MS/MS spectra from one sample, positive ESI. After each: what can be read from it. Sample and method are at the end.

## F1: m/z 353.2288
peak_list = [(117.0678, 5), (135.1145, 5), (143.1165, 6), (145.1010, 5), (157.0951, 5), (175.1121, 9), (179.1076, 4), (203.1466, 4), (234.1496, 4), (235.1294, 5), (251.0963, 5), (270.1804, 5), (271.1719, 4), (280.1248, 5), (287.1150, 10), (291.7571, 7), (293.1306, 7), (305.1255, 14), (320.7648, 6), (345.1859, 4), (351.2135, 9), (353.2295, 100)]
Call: Best ion formula, uncertain: C20H33O5+. A better scan would help confirm this. Retention 250 s.

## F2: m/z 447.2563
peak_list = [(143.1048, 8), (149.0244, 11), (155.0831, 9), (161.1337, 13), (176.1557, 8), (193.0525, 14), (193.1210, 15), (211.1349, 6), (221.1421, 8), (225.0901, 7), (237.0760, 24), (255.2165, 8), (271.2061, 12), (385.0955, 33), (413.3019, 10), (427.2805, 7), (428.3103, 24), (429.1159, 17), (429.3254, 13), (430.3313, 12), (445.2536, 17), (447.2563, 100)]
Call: Best ion formula, uncertain: C20H40NaO9+. Another ion of the same compound would help confirm this. Retention 252 s.

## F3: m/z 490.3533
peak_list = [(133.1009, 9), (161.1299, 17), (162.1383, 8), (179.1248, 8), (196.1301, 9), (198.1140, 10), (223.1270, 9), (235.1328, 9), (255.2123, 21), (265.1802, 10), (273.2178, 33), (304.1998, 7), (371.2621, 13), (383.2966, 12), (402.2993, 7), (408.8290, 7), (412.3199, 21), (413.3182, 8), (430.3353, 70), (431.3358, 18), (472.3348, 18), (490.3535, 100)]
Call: Best ion formula, uncertain: C29H48NO5+. Retention 252 s.

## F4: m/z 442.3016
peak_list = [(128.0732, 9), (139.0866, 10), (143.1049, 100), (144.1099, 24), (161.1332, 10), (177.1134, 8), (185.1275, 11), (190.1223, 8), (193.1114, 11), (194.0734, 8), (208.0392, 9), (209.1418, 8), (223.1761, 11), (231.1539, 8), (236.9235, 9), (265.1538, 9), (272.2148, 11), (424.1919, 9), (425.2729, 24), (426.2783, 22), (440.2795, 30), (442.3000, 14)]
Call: [M+NH4]+ of C20H40O9; best candidate, uncertain: CCCCCC(=O)OCCOCCOCCOCCOCCOCCOCCO. A better scan would help confirm this. Estimated probability 0.68. Retention 252 s.
Candidates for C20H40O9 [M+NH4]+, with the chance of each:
  CCCCCC(=O)OCCOCCOCCOCCOCCOCCOCCO, p=68%
  not listed, p=32%

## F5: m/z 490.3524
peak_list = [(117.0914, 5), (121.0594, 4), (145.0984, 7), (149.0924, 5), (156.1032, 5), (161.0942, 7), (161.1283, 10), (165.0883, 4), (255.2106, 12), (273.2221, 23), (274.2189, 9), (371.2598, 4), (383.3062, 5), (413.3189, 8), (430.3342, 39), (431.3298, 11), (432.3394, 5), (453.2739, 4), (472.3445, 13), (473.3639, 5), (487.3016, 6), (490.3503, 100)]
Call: Main product ions: 273.2221 C19H29O+, 255.2106 C19H27+, 161.0942 C11H13O+, 117.0914 C6H13O2+. Best ion formula, uncertain: C29H48NO5+. Retention 252 s.

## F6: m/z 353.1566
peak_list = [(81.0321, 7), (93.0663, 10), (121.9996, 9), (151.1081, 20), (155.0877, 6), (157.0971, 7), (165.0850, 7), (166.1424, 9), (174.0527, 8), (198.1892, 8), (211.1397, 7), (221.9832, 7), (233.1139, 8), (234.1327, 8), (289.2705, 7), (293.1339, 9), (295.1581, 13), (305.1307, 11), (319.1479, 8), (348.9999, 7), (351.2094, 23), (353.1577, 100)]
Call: Best ion formula, uncertain: C16H26NaO7+. A better scan would help confirm this. Retention 252 s.

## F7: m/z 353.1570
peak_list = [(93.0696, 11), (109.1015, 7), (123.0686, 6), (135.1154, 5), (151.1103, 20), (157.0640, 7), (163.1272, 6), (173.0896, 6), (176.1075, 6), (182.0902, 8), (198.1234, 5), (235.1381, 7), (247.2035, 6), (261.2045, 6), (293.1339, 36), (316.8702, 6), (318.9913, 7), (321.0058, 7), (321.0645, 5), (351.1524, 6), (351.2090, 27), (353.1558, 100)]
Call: Best ion formula, uncertain: C16H26NaO7+. A better scan would help confirm this. Retention 253 s.

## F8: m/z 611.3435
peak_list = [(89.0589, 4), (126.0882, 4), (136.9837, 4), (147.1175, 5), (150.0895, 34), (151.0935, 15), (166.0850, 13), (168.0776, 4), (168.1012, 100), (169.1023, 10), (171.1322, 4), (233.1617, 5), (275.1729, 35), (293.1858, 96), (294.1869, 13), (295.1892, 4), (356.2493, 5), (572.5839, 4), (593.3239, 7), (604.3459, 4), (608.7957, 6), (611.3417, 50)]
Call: Ion C33H47N4O7+, likely [M+H]+ of C33H46N4O7; structure open. Estimated probability 0.79. Retention 253 s.

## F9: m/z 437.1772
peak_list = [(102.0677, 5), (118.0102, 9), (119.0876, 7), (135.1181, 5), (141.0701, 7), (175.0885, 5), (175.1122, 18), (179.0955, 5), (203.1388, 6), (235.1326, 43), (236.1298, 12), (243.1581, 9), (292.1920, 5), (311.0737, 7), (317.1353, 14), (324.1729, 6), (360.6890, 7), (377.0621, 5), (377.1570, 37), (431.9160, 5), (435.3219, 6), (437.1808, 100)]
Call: Losses from the precursor: C2H4O2 to 377.1570. Retention 253 s.

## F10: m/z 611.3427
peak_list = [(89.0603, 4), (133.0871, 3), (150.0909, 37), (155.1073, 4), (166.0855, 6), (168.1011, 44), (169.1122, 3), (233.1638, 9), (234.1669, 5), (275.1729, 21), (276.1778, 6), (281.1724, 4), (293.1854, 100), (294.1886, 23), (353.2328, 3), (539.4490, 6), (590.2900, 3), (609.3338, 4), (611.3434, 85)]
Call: Ion C33H47N4O7+, likely [M+H]+ of C33H46N4O7; structure open. A better scan would help confirm this. Estimated probability 0.79. Retention 254 s.

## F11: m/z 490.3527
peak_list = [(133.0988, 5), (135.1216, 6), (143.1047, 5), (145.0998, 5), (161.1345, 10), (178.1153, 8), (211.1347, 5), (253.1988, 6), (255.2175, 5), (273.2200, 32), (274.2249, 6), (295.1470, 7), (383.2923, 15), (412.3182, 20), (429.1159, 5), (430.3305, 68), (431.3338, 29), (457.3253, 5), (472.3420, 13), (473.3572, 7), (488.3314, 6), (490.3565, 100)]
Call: Ranked ion formulas (unconfirmed): C29H48NO5+, score 0.86. Losses from the precursor: H2O to 472.3420, C2H4O2 to 430.3305. Retention 254 s.

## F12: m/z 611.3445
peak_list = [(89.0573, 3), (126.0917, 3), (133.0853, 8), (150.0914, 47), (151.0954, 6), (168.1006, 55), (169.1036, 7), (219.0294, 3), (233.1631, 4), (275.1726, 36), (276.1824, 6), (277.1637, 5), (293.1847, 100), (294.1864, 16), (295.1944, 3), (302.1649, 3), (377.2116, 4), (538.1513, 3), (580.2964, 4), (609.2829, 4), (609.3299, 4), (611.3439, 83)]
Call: Peaks explained: 293.1847 C16H25N2O3+, 275.1726 C16H23N2O2+, 168.1006 C9H14NO2+, 150.0914 C9H12NO+. Ion C33H47N4O7+, likely [M+H]+ of C33H46N4O7; structure open. Estimated probability 0.79. Retention 255 s.

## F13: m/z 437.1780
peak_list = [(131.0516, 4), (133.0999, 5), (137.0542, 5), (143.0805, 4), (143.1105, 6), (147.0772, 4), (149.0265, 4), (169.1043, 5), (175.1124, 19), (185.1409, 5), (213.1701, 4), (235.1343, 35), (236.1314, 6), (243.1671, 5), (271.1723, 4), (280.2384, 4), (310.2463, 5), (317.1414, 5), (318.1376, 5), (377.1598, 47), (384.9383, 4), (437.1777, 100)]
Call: Best ion formula, uncertain: C20H30NaO9+. A better scan would help confirm this. Retention 255 s.

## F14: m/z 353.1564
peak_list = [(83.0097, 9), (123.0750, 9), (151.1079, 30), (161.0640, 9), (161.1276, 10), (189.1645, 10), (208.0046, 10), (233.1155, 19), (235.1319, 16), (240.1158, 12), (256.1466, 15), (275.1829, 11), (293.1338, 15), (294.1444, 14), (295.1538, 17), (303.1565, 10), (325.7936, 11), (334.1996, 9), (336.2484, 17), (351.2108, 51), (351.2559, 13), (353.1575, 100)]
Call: Best ion formula, uncertain: C16H26NaO7+. A better scan would help confirm this. Retention 255 s.

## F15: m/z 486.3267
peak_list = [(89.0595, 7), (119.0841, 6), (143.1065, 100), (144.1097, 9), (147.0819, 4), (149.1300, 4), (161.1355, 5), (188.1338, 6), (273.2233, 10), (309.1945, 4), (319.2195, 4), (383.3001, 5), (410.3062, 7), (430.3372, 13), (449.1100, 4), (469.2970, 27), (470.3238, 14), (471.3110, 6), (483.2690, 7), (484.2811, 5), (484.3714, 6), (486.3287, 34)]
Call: Best ion formula, uncertain: C22H48NO10+. Another ion of the same compound would help confirm this. Estimated probability 0.64. Retention 256 s.

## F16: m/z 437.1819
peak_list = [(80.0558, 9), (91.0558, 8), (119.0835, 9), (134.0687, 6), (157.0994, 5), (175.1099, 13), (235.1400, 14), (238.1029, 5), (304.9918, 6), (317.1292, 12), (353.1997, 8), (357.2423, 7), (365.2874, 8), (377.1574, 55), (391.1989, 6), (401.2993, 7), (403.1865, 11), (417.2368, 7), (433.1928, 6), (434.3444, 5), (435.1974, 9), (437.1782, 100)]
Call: Best ion formula, uncertain: C20H30NaO9+. A better scan would help confirm this. Retention 256 s.

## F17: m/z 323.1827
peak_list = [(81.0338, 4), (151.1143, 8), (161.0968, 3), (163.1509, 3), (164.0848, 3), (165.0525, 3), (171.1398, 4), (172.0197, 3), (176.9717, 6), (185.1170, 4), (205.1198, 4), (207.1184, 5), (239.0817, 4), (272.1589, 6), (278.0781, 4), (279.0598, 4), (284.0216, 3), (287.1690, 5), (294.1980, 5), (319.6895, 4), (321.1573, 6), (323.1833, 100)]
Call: Best ion formula, uncertain: C16H28NaO5+. Another ion of the same compound would help confirm this. Retention 257 s.

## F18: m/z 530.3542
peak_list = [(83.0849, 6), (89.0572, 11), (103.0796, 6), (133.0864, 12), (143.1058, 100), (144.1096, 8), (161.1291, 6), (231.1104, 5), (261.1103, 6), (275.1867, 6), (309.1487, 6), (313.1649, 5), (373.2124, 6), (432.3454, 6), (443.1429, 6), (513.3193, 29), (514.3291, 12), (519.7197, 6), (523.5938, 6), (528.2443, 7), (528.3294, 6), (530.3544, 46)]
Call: [M+NH4]+ of C24H48O11; best candidate, uncertain: CCCCCC(=O)OCCOCCOCCOCCOCCOCCOCCOCCOCCO. A better scan would help confirm this. Estimated probability 0.67. Retention 257 s.
Candidates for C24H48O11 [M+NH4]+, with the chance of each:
  CCCCCC(=O)OCCOCCOCCOCCOCCOCCOCCOCCOCCO, p=67%
  not listed, p=33%

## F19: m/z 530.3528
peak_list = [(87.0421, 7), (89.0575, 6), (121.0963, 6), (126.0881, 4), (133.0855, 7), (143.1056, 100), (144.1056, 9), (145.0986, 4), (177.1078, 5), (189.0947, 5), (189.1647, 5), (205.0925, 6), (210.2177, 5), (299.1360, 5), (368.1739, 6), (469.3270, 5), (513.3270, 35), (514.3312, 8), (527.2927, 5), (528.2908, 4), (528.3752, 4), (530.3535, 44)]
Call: Best ion formula, uncertain: C24H52NO11+. A better scan would help confirm this. Estimated probability 0.88. Retention 258 s.

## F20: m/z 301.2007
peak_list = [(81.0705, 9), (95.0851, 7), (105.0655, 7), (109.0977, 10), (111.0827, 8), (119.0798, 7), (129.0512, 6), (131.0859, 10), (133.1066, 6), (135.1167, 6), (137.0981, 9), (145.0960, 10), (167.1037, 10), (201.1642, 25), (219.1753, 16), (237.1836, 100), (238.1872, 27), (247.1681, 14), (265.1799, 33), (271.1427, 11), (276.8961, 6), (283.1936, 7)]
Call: Assigned ions: 265.1799 C16H25O3+, 237.1836 C15H25O2+, 201.1642 C15H21+. Best ion formula, uncertain: C16H29O5+. Estimated probability 0.60. Retention 259 s.

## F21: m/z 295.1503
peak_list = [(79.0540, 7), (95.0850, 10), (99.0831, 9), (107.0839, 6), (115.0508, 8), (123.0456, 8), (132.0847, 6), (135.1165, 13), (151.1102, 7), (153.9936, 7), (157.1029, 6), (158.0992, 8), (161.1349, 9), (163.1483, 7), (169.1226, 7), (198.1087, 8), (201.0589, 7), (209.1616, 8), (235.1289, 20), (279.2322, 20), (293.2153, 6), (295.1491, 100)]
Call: Best ion formula, uncertain: C14H24NaO5+. A better scan would help confirm this. Retention 260 s.

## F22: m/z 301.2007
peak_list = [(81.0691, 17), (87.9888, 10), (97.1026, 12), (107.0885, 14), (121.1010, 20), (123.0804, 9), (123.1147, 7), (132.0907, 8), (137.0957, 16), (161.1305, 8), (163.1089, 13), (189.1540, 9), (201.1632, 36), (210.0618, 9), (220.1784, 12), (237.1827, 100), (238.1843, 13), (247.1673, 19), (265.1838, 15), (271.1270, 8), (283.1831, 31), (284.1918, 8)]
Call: Best ion formula, uncertain: C16H29O5+. Estimated probability 0.59. Retention 260 s.

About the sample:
Species: Homo sapiens
Instrument: maXis impact HD
Extract: 90% ethanol-water
Method: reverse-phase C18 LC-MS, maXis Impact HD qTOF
Material: stool (fecal swab)
Data set: American Gut Phase 1 - Metabolomics
